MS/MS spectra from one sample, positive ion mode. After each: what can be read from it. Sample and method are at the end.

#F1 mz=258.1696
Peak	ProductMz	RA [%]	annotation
1	258.169	61	precursor
2	184.073	3
3	142.123	100	C8H16NO+
4	142.086	6	C7H12NO2+
5	129.102	17
6	125.000	5
7	124.076	3
8	116.070	3
9	104.107	35	C5H14NO+
10	86.096	4	C5H12N+
11	84.081	49	C5H10N+
12	84.044	4
13	82.065	4	C5H8N+
14	72.081	4	C4H10N+
ID: Likely formula C13H23NO4 ([M+H]+, ion C13H24NO4+). A better scan would help confirm this. (p = 0.88). Retention time: 1.3 min.
Structure candidates for C13H23NO4 [M+H]+, most likely first: 0.40 4-oxo-4-(2,2,6,6-tetramethylpiperidin-4-yl)oxybutanoic acid, CC1(C)CC(OC(=O)CCC(=O)O)CC(C)(C)N1; 0.60 other

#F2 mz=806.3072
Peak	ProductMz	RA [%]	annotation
1	339.107	5	C16H19O8+
2	321.096	4
3	177.055	100	C10H9O3+
4	160.097	5	C7H14NO3+
5	145.028	35	C9H5O2+
6	142.086	10	C7H12NO2+
7	125.060	4	C7H9O2+
8	117.033	6	C8H5O+
9	85.028	5	C4H5O2+
10	71.049	3
ID: Tentative composition C35H52NO20+. (p = 0.77). Retention time: 1.3 min.

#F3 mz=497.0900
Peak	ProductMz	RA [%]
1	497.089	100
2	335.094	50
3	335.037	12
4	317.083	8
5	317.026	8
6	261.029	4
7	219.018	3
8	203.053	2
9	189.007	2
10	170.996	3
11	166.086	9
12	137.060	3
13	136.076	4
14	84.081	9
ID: Neutral losses: C6H10O5 to 335.037, C6H12O6 to 317.026. Fragments with one fitting formula: 136.076 C8H10NO+, 84.081 C5H10N+. Often a marker: 84.081 (lysine or pipecolate immonium); isomers are possible. Retention time: 1.3 min.

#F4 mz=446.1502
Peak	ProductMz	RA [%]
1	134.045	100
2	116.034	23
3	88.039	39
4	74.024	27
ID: Fragments with one fitting formula: 116.034 C4H6NO3+, 88.039 C3H6NO2+, 74.024 C2H4NO2+. Retention time: 1.4 min.

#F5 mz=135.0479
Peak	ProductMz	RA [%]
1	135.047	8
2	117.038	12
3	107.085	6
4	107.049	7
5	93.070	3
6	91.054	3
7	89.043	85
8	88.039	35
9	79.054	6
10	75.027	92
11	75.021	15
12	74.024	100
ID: Composition C4H8NO4+; not identified further. The selected precursor is its M+1 isotope peak. Retention time: 1.5 min.

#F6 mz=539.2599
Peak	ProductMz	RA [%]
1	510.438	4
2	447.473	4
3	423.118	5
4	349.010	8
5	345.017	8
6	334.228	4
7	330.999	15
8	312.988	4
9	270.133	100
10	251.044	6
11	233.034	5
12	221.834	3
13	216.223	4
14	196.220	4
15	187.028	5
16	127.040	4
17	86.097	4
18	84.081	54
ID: The ion at 270.133 would be the monomer if this is a proton-bound dimer. Fragments with one fitting formula: 84.081 C5H10N+. Often a marker: 84.081 (lysine or pipecolate immonium); isomers are possible. Tentative formulas, best first: C26H39N2O10+ (53% of fragment height). Retention time: 1.8 min.

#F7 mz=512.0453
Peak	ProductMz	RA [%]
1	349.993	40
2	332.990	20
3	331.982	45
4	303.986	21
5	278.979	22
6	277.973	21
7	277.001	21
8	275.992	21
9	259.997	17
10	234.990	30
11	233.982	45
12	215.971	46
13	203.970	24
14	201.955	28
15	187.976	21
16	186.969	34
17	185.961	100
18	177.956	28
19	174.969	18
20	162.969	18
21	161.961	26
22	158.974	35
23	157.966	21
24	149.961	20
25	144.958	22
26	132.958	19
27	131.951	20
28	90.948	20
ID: Reads as inorganic or metal-containing ion. (p = 0.80). Retention time: 2.2 min.

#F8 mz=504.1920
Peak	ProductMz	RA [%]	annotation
1	504.192	15	precursor
2	493.404	4
3	492.405	22
4	384.015	4
5	342.005	4
6	324.035	4
7	323.991	6
8	323.037	4
9	295.993	5
10	279.071	47	C10H15O9+
11	270.013	5
12	261.060	5	C10H13O8+
13	259.882	4
14	252.019	4	C3H10NO12+
15	243.050	8	C10H11O7+
16	224.988	5	C5H5O10+
17	209.991	4
18	196.992	6	C4H5O9+
19	183.978	7
20	182.977	5	C3H3O9+
21	145.049	14	C6H9O4+
22	127.039	41	C6H7O3+
23	109.028	100	C6H5O2+
24	104.992	8
25	99.044	5	C5H7O2+
26	97.028	74	C5H5O2+
27	85.028	14	C4H5O2+
28	81.034	8	C5H5O+
ID: Likely formula C18H30O15 ([M+NH4]+, ion C18H34NO15+). (p = 0.86). Retention time: 2.2 min.

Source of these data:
Species: Solanum lycopersicum
Acquired on: Q Exactive
Method: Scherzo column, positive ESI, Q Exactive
Material: Roots
Extract: methanol-water (1:1)
Data set: Tomato Endophyte Positive Mode
Keywords: Tomato, Endophyte
